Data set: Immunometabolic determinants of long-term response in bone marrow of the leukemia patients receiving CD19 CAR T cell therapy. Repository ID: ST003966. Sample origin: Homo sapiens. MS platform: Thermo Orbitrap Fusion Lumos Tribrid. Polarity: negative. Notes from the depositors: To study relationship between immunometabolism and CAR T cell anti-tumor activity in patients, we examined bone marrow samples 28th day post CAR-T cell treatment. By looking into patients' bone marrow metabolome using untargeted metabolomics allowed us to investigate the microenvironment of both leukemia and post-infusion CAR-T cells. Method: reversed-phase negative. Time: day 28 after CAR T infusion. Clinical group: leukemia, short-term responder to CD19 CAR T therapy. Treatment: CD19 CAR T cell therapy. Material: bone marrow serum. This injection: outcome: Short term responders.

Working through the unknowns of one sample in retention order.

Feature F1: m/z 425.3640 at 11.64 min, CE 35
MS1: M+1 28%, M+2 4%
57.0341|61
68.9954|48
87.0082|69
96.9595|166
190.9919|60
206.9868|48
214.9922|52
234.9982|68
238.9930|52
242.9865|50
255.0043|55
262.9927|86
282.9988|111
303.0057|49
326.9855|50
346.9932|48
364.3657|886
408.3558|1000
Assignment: Ion formula C26H49O4-; adduct and structure open. This scan alone may not settle the call. Much of the strong signal is not assigned to this ion.

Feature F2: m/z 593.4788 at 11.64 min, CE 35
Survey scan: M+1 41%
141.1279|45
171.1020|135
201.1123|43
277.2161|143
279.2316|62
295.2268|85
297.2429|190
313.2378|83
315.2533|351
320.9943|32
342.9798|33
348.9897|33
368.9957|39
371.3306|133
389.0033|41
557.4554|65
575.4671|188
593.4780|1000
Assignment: Likely formula C36H66O6 ([M-H]-, ion C36H65O6-). Confidence 0.90.
Peak formulas, by exact mass: 141.1279 C9H17O- | 171.1020 C9H15O3- | 201.1123 C10H17O4- | 277.2161 C18H29O2- | 279.2316 C18H31O2- | 295.2268 C18H31O3- | 297.2429 C18H33O3- | 313.2378 C18H33O4- | 315.2533 C18H35O4- | 371.3306 C26H43O- | 557.4554 C36H61O4- | 593.4780 C36H65O6- precursor

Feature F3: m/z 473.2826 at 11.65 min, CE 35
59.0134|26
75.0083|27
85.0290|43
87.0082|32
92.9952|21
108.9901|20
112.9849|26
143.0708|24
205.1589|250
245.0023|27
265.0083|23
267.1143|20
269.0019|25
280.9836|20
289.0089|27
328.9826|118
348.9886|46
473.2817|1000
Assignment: Tentative composition C28H42O4P-. The call may need more than this one scan. The spectrum may be mixed.
